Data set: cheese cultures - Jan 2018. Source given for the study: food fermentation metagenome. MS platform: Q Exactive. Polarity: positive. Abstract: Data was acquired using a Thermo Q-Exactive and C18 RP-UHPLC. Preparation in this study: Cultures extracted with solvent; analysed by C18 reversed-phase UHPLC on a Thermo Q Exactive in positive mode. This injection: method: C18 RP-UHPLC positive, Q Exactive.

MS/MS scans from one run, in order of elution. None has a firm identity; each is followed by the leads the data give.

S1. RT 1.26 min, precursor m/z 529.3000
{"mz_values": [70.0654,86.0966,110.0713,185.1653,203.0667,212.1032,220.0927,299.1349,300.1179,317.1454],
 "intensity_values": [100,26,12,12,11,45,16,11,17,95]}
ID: Peaks explained: 317.1454 C12H21N4O6+, 212.1032 C9H14N3O3+, 70.0654 C4H8N+. Tentatively CCC(C)C(N)C(=O)NC(C(=O)N1CCCC1C(=O)NC(CC(N)=O)C(=O)NC(CO)C(=O)O)C(C)C or a related isomer (C23H40N6O8, [M+H]+).

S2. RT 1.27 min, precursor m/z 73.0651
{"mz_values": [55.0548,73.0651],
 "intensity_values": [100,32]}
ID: Tentative composition C4H9O+.
Possible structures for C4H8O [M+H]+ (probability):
- 2-methylpropanal, CC(C)C=O 18%
- Butanone, CCC(C)=O 14%
- Butanal, CCCC=O 6%
- not listed 62%

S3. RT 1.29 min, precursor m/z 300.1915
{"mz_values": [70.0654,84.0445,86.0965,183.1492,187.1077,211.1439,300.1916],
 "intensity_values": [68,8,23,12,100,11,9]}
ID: Peaks explained: 187.1077 C8H15N2O3+, 70.0654 C4H8N+. C14H26N3O4+; most likely C14H25N3O4 as [M+H]+. No structure assigned. Class: Carboxylic acids and derivatives.
Possible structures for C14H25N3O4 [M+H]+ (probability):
- Ile-Pro-Ala, CCC(C)C(N)C(=O)N1CCCC1C(=O)NC(C)C(=O)O 16%
- Leu-Pro-Ala, CC(C)CC(N)C(=O)N1CCCC1C(=O)NC(C)C(=O)O 11%
- not listed 73%

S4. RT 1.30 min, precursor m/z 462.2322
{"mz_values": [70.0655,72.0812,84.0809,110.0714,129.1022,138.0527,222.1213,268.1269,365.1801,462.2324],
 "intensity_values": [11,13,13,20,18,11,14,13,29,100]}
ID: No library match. Formula: undetermined. Fragments with one fitting formula: 129.1022 C6H13N2O+, 110.0714 C5H8N3+, 84.0809 C5H10N+, 72.0812 C4H10N+, 70.0655 C4H8N+. Commonly read as 110.0714 (histidine immonium), 84.0809 (lysine or pipecolate immonium), 70.0655 (proline immonium), though other structures fit.

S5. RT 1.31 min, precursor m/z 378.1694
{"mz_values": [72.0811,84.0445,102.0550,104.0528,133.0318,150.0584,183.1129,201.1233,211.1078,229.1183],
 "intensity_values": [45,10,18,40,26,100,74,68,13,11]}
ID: Tentatively Glu-Val-Met, CSCCC(NC(=O)C(NC(=O)C(N)CCC(=O)O)C(C)C)C(=O)O or a related isomer (C15H27N3O6S, [M+H]+).
Possible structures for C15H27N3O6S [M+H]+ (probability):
- Glu-Val-Met, CSCCC(NC(=O)C(NC(=O)C(N)CCC(=O)O)C(C)C)C(=O)O 53%
- not listed 47%

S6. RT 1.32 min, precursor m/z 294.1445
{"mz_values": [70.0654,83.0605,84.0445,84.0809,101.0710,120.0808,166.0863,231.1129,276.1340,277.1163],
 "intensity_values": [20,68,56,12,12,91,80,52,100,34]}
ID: Tentatively Gln-Phe, NC(=O)CCC(N)C(=O)NC(Cc1ccccc1)C(=O)O or a related isomer (C14H19N3O4, [M+H]+).
Possible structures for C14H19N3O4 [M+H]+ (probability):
- Gln-Phe, NC(=O)CCC(N)C(=O)NC(Cc1ccccc1)C(=O)O 69%
- not listed 31%

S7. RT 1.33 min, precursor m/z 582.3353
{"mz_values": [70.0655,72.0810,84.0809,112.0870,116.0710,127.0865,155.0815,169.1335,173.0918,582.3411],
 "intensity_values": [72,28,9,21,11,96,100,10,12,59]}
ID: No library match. Formula: undetermined. Fragments with one fitting formula: 173.0918 C7H13N2O3+, 169.1335 C9H17N2O+, 155.0815 C7H11N2O2+, 127.0865 C6H11N2O+, 116.0710 C5H10NO2+, 112.0870 C5H10N3+, 72.0810 C4H10N+, 70.0655 C4H8N+. Commonly read as 70.0655 (proline immonium), though other structures fit.

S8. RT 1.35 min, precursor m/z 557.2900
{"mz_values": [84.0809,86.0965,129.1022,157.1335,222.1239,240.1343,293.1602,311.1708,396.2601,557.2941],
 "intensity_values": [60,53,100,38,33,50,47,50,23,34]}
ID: C24H41N6O9+; most likely C24H40N6O9 as [M+H]+. No structure assigned.

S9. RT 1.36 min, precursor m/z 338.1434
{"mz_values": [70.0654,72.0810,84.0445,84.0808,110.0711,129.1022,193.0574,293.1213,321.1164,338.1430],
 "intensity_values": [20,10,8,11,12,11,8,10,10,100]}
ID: Tentatively N2-Acetyl-glutaminyl-glutamamide, CC(=O)NC(CCC(N)=O)C(=O)NC(CCC(N)=O)C(N)=O or a related isomer (C12H21N5O5, [M+Na]+).
Possible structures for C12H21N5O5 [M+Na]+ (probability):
- N2-Acetyl-glutaminyl-glutamamide, CC(=O)NC(CCC(N)=O)C(=O)NC(CCC(N)=O)C(N)=O 59%
- not listed 41%

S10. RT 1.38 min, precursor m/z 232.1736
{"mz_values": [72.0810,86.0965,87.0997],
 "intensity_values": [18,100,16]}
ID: Tentatively ValylIsoleucine, CCC(C)C(NC(=O)C(N)C(C)C)C(=O)O or a related isomer (C11H22N2O3, [M+H]+). Class: Carboxylic acids and derivatives. The selected precursor is its M+1 isotope peak.

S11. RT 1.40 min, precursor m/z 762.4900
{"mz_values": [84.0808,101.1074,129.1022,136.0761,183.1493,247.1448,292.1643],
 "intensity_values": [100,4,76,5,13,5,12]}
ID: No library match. Formula: undetermined. Fragments with one fitting formula: 129.1022 C6H13N2O+, 84.0808 C5H10N+. Commonly read as 84.0808 (lysine or pipecolate immonium), though other structures fit.

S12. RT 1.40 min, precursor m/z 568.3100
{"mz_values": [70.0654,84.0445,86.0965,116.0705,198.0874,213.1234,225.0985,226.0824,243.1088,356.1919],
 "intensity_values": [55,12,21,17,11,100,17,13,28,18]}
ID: Tentatively CCC(C)C(NC(=O)C(CC(N)=O)NC(=O)C(N)CCC(N)=O)C(=O)N1CCCC1C(=O)N1CCCC1C(=O)O or a related isomer (C25H41N7O8, [M+H]+).
Possible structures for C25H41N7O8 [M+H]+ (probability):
- CCC(C)C(NC(=O)C(CC(N)=O)NC(=O)C(N)CCC(N)=O)C(=O)N1CCCC1C(=O)N1CCCC1C(=O)O 17%
- CC(C)CC(NC(=O)C(CC(N)=O)NC(=O)C(N)CCC(N)=O)C(=O)N1CCCC1C(=O)N1CCCC1C(=O)O (in silico) 4%
- not listed 79%

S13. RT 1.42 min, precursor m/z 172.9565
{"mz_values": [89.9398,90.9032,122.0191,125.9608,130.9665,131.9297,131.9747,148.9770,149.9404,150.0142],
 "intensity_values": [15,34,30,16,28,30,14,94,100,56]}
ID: Likely inorganic or metal-containing ion.

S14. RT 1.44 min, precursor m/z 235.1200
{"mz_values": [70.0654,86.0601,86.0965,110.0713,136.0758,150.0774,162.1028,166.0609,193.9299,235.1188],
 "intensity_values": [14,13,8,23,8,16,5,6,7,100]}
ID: [M+H]+ of C11H14N4O2, probably Cyclo(his-pro), O=C1C(Cc2cnc[nH]2)N=C(O)C2CCCN12.
Possible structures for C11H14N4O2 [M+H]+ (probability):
- Cyclo(his-pro), O=C1C(Cc2cnc[nH]2)N=C(O)C2CCCN12 90%
- not listed 10%

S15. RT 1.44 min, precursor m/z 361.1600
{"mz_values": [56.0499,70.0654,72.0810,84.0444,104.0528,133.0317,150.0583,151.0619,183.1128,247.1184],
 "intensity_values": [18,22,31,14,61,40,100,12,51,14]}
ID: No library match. Formula: undetermined. Fragments with one fitting formula: 84.0444 C4H6NO+, 72.0810 C4H10N+, 70.0654 C4H8N+, 56.0499 C3H6N+. Commonly read as 70.0654 (proline immonium), though other structures fit.
